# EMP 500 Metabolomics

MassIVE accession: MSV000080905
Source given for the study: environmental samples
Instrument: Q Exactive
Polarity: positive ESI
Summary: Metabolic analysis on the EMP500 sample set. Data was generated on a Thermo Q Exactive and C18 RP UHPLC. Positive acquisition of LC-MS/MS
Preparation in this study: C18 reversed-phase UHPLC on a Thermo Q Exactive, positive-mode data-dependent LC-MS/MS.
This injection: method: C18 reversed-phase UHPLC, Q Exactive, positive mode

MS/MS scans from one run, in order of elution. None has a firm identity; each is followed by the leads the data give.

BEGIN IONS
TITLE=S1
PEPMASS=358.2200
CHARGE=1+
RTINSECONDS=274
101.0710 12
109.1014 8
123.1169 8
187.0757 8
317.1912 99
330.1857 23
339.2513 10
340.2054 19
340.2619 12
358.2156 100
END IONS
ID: By mass alone: 123.1169 C9H15+, 109.1014 C8H13+, 101.0710 C4H9N2O+. No confident formula. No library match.

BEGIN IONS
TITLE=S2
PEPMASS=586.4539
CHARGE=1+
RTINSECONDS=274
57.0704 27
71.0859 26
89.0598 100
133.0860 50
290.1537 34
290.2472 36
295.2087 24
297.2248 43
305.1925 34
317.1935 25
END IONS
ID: Tentative composition C29H64NO10+.

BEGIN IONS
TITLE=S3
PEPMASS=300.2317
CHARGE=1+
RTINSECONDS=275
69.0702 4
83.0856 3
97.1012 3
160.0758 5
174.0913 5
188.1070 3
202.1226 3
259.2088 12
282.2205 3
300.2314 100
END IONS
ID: Precursor loses H2O to 282.2205. Tentative composition C20H30NO+.

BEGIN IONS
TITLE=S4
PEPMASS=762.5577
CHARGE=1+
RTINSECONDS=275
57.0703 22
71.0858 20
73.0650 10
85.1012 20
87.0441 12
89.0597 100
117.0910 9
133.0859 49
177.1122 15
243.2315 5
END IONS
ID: Ion C37H80NO14+, likely [M+NH4]+ of C37H76O14; structure open. Class: Organooxygen compounds.
Possible structures for C37H76O14 [M+NH4]+ (probability): CCCCCCCCCCCOCCOCCOCCOCCOCCOCCOCCOCCOCCOCCOCCOCCOCCO: 46%; none of these: 54%

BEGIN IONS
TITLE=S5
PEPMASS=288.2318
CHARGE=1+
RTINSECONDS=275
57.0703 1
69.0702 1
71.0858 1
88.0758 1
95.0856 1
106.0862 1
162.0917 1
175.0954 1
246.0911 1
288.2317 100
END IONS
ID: Tentative composition C19H30NO+. Another ion of the same compound would help confirm this.

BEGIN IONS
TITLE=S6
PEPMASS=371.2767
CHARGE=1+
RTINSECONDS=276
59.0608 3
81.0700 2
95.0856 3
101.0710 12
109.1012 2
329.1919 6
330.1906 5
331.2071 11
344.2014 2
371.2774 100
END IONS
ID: Ion formula C19H40NaO5+; adduct and structure open. Another ion of the same compound would help confirm this.

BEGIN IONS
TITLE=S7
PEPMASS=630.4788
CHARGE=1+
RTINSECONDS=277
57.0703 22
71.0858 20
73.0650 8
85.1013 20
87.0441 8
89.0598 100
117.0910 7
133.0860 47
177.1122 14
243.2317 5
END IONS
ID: [M+NH4]+ of C31H64O11; a weak lead is CCCCCCCCCCCOCCOCCOCCOCCOCCOCCOCCOCCOCCOCCO or something close to it.
Possible structures for C31H64O11 [M+NH4]+ (probability): CCCCCCCCCCCOCCOCCOCCOCCOCCOCCOCCOCCOCCOCCO: 61%; none of these: 39%

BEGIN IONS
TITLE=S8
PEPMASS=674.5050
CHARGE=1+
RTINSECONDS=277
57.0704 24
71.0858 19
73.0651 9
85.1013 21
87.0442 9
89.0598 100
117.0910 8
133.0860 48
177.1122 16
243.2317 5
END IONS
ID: [M+NH4]+ of C33H68O12; a weak lead is CCCCCCCCCCCOCCOCCOCCOCCOCCOCCOCCOCCOCCOCCOCCO or something close to it.
Possible structures for C33H68O12 [M+NH4]+ (probability): CCCCCCCCCCCOCCOCCOCCOCCOCCOCCOCCOCCOCCOCCOCCO: 66%; none of these: 34%

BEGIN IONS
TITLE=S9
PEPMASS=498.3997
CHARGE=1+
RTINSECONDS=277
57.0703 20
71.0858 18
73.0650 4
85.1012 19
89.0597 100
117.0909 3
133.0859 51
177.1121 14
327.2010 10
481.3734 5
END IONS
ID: [M+NH4]+ of C25H52O8; a weak lead is CCCCCCCCCCCOCCOCCOCCOCCOCCOCCOCCO or something close to it. Class: Organooxygen compounds.
Possible structures for C25H52O8 [M+NH4]+ (probability): CCCCCCCCCCCOCCOCCOCCOCCOCCOCCOCCO: 55%; none of these: 45%

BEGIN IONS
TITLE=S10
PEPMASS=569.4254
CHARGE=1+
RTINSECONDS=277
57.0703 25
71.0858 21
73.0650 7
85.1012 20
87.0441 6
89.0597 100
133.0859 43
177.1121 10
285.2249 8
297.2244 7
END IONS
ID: [M+H]+ of C29H60O10; a weak lead is CCCCCCCCCCCOCCOCCOCCOCCOCCOCCOCCOCCOCCO or something close to it. Class: Organooxygen compounds.
Possible structures for C29H60O10 [M+H]+ (probability): CCCCCCCCCCCOCCOCCOCCOCCOCCOCCOCCOCCOCCO: 52%; none of these: 48%

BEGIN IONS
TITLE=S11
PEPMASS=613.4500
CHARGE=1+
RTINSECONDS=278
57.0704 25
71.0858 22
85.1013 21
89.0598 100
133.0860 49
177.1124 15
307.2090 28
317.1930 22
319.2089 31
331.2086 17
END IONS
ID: Ion C31H65O11+, likely [M+H]+ of C31H64O11; structure open. Class: Organooxygen compounds. A better scan would help confirm this.
Possible structures for C31H64O11 [M+H]+ (probability): CCCCCCCCCCCOCCOCCOCCOCCOCCOCCOCCOCCOCCOCCO: 14%; CCCCCCCCCCOCCCOCCOCCOCCOCCOCCOCCOCCOCCOCCO (in silico): 5%; none of these: 81%

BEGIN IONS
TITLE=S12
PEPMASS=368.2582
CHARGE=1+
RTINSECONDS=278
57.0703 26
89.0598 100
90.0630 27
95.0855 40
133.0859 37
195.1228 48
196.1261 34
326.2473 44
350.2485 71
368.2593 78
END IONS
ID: Precursor loses H2O to 350.2485, C2H2O to 326.2473. Tentative composition C24H34NO2+.

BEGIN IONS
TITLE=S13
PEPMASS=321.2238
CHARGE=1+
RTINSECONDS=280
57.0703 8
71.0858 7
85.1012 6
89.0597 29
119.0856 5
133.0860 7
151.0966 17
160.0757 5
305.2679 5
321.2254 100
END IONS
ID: By mass alone: 119.0856 C9H11+, 89.0597 C4H9O2+, 85.1012 C6H13+, 71.0858 C5H11+, 57.0703 C4H9+. Commonly read as 89.0597 (polyethylene glycol unit), though other structures fit. No confident formula. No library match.

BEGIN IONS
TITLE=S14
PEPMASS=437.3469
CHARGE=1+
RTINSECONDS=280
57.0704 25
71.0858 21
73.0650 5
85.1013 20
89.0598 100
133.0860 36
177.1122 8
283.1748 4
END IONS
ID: [M+H]+ of C23H48O7; a weak lead is CCCCCCCCCCCOCCOCCOCCOCCOCCOCCO or something close to it. Class: Organooxygen compounds.
Possible structures for C23H48O7 [M+H]+ (probability): CCCCCCCCCCCOCCOCCOCCOCCOCCOCCO: 60%; none of these: 40%

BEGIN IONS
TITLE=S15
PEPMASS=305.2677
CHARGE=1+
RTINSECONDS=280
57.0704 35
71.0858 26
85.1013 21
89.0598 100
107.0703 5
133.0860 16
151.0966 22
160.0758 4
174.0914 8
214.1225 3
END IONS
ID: Likely 2-[2-(2-undecoxyethoxy)ethoxy]ethanol, CCCCCCCCCCCOCCOCCOCCO or a close isomer (C17H36O4, [M+H]+).
Possible structures for C17H36O4 [M+H]+ (probability): 2-[2-(2-undecoxyethoxy)ethoxy]ethanol, CCCCCCCCCCCOCCOCCOCCO: 70%; 2-[2-[2-(2-methyldecoxy)ethoxy]ethoxy]ethanol, CCCCCCCCC(C)COCCOCCOCCO: 4%; none of these: 26%

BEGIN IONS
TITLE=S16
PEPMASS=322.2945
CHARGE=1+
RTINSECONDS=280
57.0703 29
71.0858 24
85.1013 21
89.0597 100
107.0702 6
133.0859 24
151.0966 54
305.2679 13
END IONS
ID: Precursor loses NH3 to 305.2679. Likely 2-[2-(2-undecoxyethoxy)ethoxy]ethanol, CCCCCCCCCCCOCCOCCOCCO or a close isomer (C17H36O4, [M+NH4]+).
Possible structures for C17H36O4 [M+NH4]+ (probability): 2-[2-(2-undecoxyethoxy)ethoxy]ethanol, CCCCCCCCCCCOCCOCCOCCO: 72%; none of these: 28%

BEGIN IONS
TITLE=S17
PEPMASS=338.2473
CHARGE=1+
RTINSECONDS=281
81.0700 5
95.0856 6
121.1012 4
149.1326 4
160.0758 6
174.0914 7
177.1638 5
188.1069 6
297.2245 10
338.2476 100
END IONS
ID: Tentative composition C23H32NO+.

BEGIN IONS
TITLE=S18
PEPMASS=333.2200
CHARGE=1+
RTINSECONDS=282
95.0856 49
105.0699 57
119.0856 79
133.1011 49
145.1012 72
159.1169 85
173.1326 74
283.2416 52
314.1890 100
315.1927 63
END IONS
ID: By mass alone: 173.1326 C13H17+, 159.1169 C12H15+, 145.1012 C11H13+, 133.1011 C10H13+, 119.0856 C9H11+, 105.0699 C8H9+, 95.0856 C7H11+. No confident formula. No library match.

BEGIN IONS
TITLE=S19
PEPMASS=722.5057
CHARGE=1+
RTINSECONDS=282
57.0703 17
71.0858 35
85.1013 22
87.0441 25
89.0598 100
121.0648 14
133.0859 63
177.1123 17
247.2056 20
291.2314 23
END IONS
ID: [M+NH4]+ of C37H68O12; a weak lead is CCCCCCCCCc1ccc(OCCOCCOCCOCCOCCOCCOCCOCCOCCOCCOCCO)cc1 or something close to it.
Possible structures for C37H68O12 [M+NH4]+ (probability): CCCCCCCCCc1ccc(OCCOCCOCCOCCOCCOCCOCCOCCOCCOCCOCCO)cc1: 37%; CCCCCCC(C)(C)c1ccc(OCCOCCOCCOCCOCCOCCOCCOCCOCCOCCOCCO)cc1: 11%; CCC(C)CCC(CC)c1ccc(OCCOCCOCCOCCOCCOCCOCCOCCOCCOCCOCCO)cc1: 6%; none of these: 46%

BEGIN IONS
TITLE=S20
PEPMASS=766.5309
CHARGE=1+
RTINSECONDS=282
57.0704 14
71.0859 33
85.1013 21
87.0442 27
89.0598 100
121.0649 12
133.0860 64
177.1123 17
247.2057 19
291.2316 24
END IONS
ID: [M+NH4]+ of C39H72O13; a weak lead is CCCCCCCCCc1ccc(OCCOCCOCCOCCOCCOCCOCCOCCOCCOCCOCCOCCO)cc1 or something close to it.
Possible structures for C39H72O13 [M+NH4]+ (probability): CCCCCCCCCc1ccc(OCCOCCOCCOCCOCCOCCOCCOCCOCCOCCOCCOCCO)cc1: 33%; CCCCCCC(C)(C)c1ccc(OCCOCCOCCOCCOCCOCCOCCOCCOCCOCCOCCOCCO)cc1: 4%; none of these: 63%

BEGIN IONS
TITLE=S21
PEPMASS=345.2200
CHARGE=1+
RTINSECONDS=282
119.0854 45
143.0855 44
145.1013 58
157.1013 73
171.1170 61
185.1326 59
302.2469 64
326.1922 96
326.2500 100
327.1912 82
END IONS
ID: By mass alone: 171.1170 C13H15+, 157.1013 C12H13+, 145.1013 C11H13+, 143.0855 C11H11+, 119.0854 C9H11+. No confident formula. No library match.

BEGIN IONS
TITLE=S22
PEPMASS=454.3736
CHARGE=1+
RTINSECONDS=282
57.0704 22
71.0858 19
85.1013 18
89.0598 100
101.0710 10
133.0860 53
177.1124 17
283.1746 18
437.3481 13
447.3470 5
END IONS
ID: Precursor loses NH3 to 437.3481. [M+NH4]+ of C23H48O7; a weak lead is CCCCCCCCCCCOCCOCCOCCOCCOCCOCCO or something close to it. Class: Organooxygen compounds.
Possible structures for C23H48O7 [M+NH4]+ (probability): CCCCCCCCCCCOCCOCCOCCOCCOCCOCCO: 66%; none of these: 34%

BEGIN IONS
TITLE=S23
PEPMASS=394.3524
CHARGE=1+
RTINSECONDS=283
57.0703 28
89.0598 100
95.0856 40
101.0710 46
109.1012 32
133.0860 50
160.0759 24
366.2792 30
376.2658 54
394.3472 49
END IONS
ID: Tentative composition C21H48NO5+. A better scan would help confirm this.
Possible structures for C21H44O5 [M+NH4]+ (probability): 2-[2-[2-(2-tridecoxyethoxy)ethoxy]ethoxy]ethanol, CCCCCCCCCCCCCOCCOCCOCCOCCO: 24%; 1-[2-[2-[2-(2-propoxyethoxy)ethoxy]ethoxy]ethoxy]decane, CCCCCCCCCCOCCOCCOCCOCCOCCC: 3%; none of these: 73%

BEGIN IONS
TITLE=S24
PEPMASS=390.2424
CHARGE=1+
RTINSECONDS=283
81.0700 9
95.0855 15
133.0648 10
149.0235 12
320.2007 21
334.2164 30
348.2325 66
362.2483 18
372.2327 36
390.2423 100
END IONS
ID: Precursor loses H2O to 372.2327, CO to 362.2483, C2H2O to 348.2325. Tentative composition C26H32NO2+.

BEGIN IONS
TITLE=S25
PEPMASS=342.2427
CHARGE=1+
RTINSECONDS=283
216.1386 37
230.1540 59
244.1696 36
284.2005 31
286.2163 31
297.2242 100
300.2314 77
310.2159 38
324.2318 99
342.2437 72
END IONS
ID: Precursor loses H2O to 324.2318, CH4O to 310.2159, C2H2O to 300.2314. Ion C22H32NO2+, likely [M+H]+ of C22H31NO2; structure open.

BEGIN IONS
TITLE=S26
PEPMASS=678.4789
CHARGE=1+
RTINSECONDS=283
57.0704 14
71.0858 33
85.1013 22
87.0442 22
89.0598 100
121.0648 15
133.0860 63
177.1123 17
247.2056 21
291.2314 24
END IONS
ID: [M+NH4]+ of C35H64O11; a weak lead is CCCCCCCCCc1ccc(OCCOCCOCCOCCOCCOCCOCCOCCOCCOCCO)cc1 or something close to it.
Possible structures for C35H64O11 [M+NH4]+ (probability): CCCCCCCCCc1ccc(OCCOCCOCCOCCOCCOCCOCCOCCOCCOCCO)cc1: 18%; CCCCCCC(C)(C)c1ccc(OCCOCCOCCOCCOCCOCCOCCOCCOCCOCCO)cc1: 14%; CC(C)CC(C)CC(C)c1ccc(OCCOCCOCCOCCOCCOCCOCCOCCOCCOCCO)cc1: 6%; none of these: 62%

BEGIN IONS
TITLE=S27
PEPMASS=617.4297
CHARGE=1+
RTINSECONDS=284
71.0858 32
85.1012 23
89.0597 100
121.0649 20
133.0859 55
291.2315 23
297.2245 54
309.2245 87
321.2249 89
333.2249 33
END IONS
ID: By mass alone: 133.0859 C6H13O3+, 121.0649 C8H9O+, 89.0597 C4H9O2+, 85.1012 C6H13+, 71.0858 C5H11+. Commonly read as 133.0859 (polyethylene glycol unit), 89.0597 (polyethylene glycol unit), though other structures fit. No confident formula. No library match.

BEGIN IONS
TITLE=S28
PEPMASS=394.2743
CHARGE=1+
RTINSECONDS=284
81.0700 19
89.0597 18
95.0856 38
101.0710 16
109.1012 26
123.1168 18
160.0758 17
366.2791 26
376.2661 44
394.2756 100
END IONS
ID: Precursor loses CO to 366.2791. Tentative composition C26H36NO2+. A better scan would help confirm this.

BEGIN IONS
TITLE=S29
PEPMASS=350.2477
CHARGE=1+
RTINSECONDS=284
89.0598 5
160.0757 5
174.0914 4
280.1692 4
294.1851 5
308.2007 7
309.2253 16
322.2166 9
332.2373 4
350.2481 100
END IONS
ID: Precursor loses H2O to 332.2373, C2H4 to 322.2166, C3H6 to 308.2007, C4H8 to 294.1851. Tentative composition C24H32NO+. Another ion of the same compound would help confirm this.

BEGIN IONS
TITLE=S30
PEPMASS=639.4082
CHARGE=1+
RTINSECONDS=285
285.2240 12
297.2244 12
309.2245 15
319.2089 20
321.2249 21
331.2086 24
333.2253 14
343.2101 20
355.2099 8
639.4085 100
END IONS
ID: Ion formula C33H60NaO10+; adduct and structure open. Another ion of the same compound would help confirm this.
